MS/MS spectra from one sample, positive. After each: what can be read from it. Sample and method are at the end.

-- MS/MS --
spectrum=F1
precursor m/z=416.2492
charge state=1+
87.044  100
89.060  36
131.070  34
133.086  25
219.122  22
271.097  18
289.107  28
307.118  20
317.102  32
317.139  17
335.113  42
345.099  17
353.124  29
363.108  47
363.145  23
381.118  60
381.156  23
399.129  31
Ion C17H38NO10+, likely [M+NH4]+ of C17H34O10; structure open. Much of the strong signal is not assigned to this ion. Retention 213 s.

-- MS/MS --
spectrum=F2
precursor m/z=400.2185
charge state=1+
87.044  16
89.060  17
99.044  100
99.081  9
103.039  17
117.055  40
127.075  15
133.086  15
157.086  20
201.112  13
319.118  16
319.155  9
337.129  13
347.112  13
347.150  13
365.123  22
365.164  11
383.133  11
Ion C16H34NO10+, likely [M+NH4]+ of C16H30O10; structure open. Retention 275 s.
Assigned peaks: 201.112 C10H17O4+; 157.086 C8H13O3+; 133.086 C6H13O3+; 127.075 C7H11O2+; 117.055 C5H9O3+; 103.039 C4H7O3+; 99.081 C6H11O+; 99.044 C5H7O2+; 89.060 C4H9O2+; 87.044 C4H7O2+

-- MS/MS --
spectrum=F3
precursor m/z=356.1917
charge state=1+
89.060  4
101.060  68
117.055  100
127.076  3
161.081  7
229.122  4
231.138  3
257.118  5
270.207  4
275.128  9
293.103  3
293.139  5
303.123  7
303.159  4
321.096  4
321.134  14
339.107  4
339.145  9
[M+NH4]+ of C14H26O9; a weak lead is COC(=O)COCCOCCOCCOCCOCC(=O)OC or something close to it. Retention 292 s.
Assigned peaks: 161.081 C7H13O4+; 117.055 C5H9O3+; 101.060 C5H9O2+; 89.060 C4H9O2+
Possible structures for C14H26O9 [M+NH4]+ (probability): COC(=O)COCCOCCOCCOCCOCC(=O)OC: 0.08; O=C(O)CCOCCOCCOCCOCCOCCC(=O)O: 0.05; not listed: 0.87

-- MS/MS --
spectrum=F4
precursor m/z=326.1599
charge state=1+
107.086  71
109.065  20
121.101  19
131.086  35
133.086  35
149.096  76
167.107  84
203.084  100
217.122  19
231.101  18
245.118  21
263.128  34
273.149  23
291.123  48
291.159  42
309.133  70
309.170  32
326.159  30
Best ion formula, uncertain: C16H24NO6+. Retention 379 s.
Assigned peaks: 326.159 C16H24NO6+ precursor; 309.133 C16H21O6+; 291.123 C16H19O5+; 263.128 C15H19O4+; 245.118 C15H17O3+; 231.101 C14H15O3+; 217.122 C14H17O2+; 167.107 C10H15O2+; 149.096 C10H13O+; 133.086 C6H13O3+; 131.086 C10H11+; 121.101 C9H13+; 109.065 C7H9O+; 107.086 C8H11+

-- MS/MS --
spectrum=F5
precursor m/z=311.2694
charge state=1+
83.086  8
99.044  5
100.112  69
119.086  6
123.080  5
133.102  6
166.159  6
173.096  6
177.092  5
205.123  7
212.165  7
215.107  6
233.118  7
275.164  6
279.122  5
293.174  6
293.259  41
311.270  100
Best ion formula, uncertain: C18H35N2O2+. Retention 431 s.
Assigned peaks: 311.270 C18H35N2O2+ precursor; 293.259 C18H33N2O+; 212.165 C12H22NO2+; 166.159 C11H20N+; 133.102 C10H13+; 123.080 C8H11O+; 119.086 C9H11+; 100.112 C6H14N+; 99.044 C5H7O2+; 83.086 C6H11+

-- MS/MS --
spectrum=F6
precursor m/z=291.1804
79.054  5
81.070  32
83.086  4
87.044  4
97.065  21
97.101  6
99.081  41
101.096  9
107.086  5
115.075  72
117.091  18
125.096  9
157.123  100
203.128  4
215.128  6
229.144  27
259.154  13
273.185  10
Ion C14H27O6+, likely [M+H]+ of C14H26O6; structure open. Retention 452 s.
Assigned peaks: 259.154 C13H23O5+; 229.144 C12H21O4+; 215.128 C11H19O4+; 157.123 C9H17O2+; 125.096 C8H13O+; 117.091 C6H13O2+; 115.075 C6H11O2+; 107.086 C8H11+; 101.096 C6H13O+; 99.081 C6H11O+; 97.101 C7H13+; 97.065 C6H9O+; 87.044 C4H7O2+; 81.070 C6H9+; 79.054 C6H7+

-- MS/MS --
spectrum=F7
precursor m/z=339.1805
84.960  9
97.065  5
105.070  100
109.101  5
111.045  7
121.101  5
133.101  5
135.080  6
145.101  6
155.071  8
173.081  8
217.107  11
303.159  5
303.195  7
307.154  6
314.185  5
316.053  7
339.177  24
Ion C18H27O6+, likely [M+H]+ of C18H26O6; structure open. Retention 514 s.
Assigned peaks: 339.177 C18H27O6+ precursor; 307.154 C17H23O5+; 303.159 C18H23O4+; 217.107 C10H17O5+; 173.081 C8H13O4+; 155.071 C8H11O3+; 145.101 C11H13+; 135.080 C9H11O+; 133.101 C10H13+; 121.101 C9H13+; 111.045 C6H7O2+; 109.101 C8H13+; 105.070 C8H9+; 97.065 C6H9O+

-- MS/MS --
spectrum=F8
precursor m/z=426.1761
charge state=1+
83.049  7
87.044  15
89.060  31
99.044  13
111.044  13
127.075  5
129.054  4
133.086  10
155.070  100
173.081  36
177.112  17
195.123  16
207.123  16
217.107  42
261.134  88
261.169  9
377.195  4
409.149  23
[M+NH4]+ of C20H24O9; a weak lead is O=C1CCCCC(=O)OCCOC(=O)c2ccccc2C(=O)OCCOCCO1 or something close to it. Class: Carboxylic acids and derivatives. Retention 515 s.
Assigned peaks: 409.149 C20H25O9+; 261.134 C12H21O6+; 217.107 C10H17O5+; 207.123 C9H19O5+; 195.123 C8H19O5+; 177.112 C8H17O4+; 173.081 C8H13O4+; 155.070 C8H11O3+; 133.086 C6H13O3+; 129.054 C6H9O3+; 127.075 C7H11O2+; 111.044 C6H7O2+; 99.044 C5H7O2+; 89.060 C4H9O2+; 87.044 C4H7O2+; 83.049 C5H7O+
Possible structures for C20H24O9 [M+NH4]+ (probability): O=C1CCCCC(=O)OCCOC(=O)c2ccccc2C(=O)OCCOCCO1: 0.42; O=C1CCCCC(=O)OCCOC(=O)c2cccc(c2)C(=O)OCCOCCO1: 0.12; not listed: 0.46

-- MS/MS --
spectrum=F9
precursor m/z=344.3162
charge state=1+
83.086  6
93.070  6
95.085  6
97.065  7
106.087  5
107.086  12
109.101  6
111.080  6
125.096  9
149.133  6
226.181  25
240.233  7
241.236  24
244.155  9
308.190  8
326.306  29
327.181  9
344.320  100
Mass differences fit H2O to 326.306. Low-mass fragments fit 125.096 C8H13O+, 111.080 C7H11O+, 109.101 C8H13+, 107.086 C8H11+, 106.087 C4H12NO2+, 97.065 C6H9O+, 95.085 C7H11+, 93.070 C7H9+, 83.086 C6H11+. No formula scored well. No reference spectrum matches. Retention 533 s.

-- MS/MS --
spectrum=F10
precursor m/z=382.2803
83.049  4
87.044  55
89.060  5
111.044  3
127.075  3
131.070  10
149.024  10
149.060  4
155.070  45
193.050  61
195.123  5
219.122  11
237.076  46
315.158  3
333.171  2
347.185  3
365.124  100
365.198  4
Composition C18H40NO7+; not identified further. A better scan would help confirm this. Retention 543 s.

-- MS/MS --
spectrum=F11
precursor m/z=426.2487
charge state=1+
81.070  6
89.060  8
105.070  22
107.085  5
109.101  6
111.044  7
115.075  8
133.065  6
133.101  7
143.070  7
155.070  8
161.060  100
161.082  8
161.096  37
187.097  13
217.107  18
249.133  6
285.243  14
Ion C22H36NO7+, likely [M+NH4]+ of C22H32O7; structure open. Retention 582 s.
Assigned peaks: 285.243 C17H33O3+; 249.133 C11H21O6+; 217.107 C10H17O5+; 187.097 C9H15O4+; 161.096 C11H13O+; 161.082 C7H13O4+; 161.060 C10H9O2+; 155.070 C8H11O3+; 143.070 C7H11O3+; 133.101 C10H13+; 133.065 C9H9O+; 115.075 C6H11O2+; 111.044 C6H7O2+; 109.101 C8H13+; 107.085 C8H11+; 105.070 C8H9+; 89.060 C4H9O2+; 81.070 C6H9+

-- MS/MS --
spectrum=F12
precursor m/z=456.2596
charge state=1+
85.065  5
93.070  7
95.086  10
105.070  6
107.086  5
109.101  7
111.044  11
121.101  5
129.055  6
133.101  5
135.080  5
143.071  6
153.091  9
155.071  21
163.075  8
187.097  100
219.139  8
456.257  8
Best ion formula, uncertain: C23H38NO8+. Retention 591 s.
Assigned peaks: 456.257 C23H38NO8+ precursor; 219.139 C14H19O2+; 187.097 C9H15O4+; 163.075 C10H11O2+; 155.071 C8H11O3+; 153.091 C9H13O2+; 143.071 C7H11O3+; 135.080 C9H11O+; 133.101 C10H13+; 129.055 C6H9O3+; 121.101 C9H13+; 111.044 C6H7O2+; 109.101 C8H13+; 107.086 C8H11+; 105.070 C8H9+; 95.086 C7H11+; 93.070 C7H9+; 85.065 C5H9O+

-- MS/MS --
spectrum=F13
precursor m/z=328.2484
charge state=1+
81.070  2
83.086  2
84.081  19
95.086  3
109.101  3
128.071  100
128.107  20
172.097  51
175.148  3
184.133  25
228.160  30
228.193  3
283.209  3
Ion C18H34NO4+, likely [M+H]+ of C18H33NO4; structure open. Retention 637 s.
Assigned peaks: 228.160 C12H22NO3+; 184.133 C10H18NO2+; 172.097 C8H14NO3+; 128.107 C7H14NO+; 128.071 C6H10NO2+; 84.081 C5H10N+

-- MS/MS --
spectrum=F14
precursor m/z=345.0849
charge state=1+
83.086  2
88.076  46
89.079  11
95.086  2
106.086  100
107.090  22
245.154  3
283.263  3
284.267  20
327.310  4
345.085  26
Low-mass fragments fit 106.086 C4H12NO2+, 88.076 C4H10NO+. Ranked ion formulas (unconfirmed): C13H18N2O7P+ (50% of fragment height). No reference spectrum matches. Retention 657 s.

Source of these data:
Source given for the study: environmental samples
Instrument: Q Exactive
Setting: coral reef
Material: reef water dissolved organic matter
Title: Moorea2021 Diel PearlJam Recharge
Tags: Coral reefs, DOM
Accession: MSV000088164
